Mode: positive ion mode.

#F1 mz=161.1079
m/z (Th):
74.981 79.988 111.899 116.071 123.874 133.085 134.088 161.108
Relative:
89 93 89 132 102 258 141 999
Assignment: Tentative composition C10H13N2+. This scan alone may not settle the call. Collision energy 20.

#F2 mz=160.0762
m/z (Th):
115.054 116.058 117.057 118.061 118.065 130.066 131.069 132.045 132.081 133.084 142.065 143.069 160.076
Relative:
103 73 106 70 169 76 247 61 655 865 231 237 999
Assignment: Ion C10H10NO+, likely [M+H]+ of C10H9NO; structure open. Collision energy 50.

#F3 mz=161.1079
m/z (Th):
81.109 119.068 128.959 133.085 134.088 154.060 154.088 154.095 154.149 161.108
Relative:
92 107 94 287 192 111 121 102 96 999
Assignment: Tentative composition C10H13N2+. This scan alone may not settle the call. Collision energy 20.

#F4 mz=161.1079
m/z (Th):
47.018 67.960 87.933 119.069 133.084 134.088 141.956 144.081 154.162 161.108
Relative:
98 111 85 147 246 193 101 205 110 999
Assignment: Ion C10H13N2+, likely [M+H]+ of C10H12N2; structure open. Collision energy 20.

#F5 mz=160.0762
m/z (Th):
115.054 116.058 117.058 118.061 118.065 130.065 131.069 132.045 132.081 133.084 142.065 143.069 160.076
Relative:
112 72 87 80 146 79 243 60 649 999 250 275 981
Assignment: Ion C10H10NO+, likely [M+H]+ of C10H9NO; structure open. Collision energy 50.

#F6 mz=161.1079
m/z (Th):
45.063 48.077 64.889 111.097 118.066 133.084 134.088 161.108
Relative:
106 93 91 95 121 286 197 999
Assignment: Tentative composition C10H13N2+. This scan alone may not settle the call. Collision energy 20.

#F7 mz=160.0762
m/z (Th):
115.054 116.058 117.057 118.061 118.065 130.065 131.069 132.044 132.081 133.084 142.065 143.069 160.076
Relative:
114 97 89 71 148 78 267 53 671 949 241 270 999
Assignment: Ion C10H10NO+, likely [M+H]+ of C10H9NO; structure open. Collision energy 50.

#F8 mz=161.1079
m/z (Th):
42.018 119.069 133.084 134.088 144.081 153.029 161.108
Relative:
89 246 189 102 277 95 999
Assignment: Ion C10H13N2+, likely [M+H]+ of C10H12N2; structure open. Collision energy 20.

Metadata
Organism: Bacteroides uniformis
Mass spectrometer: Thermo Orbitrap Exploris 480
Sample: medium: tryptic soy broth; material: culture supernatant; strain: strain C7; condition: Control; sample source: Human gut bacteria; chromatography: Reversed phase; CORTECS UPLC T3 (50 x 2.1mm, 1.6um)
Data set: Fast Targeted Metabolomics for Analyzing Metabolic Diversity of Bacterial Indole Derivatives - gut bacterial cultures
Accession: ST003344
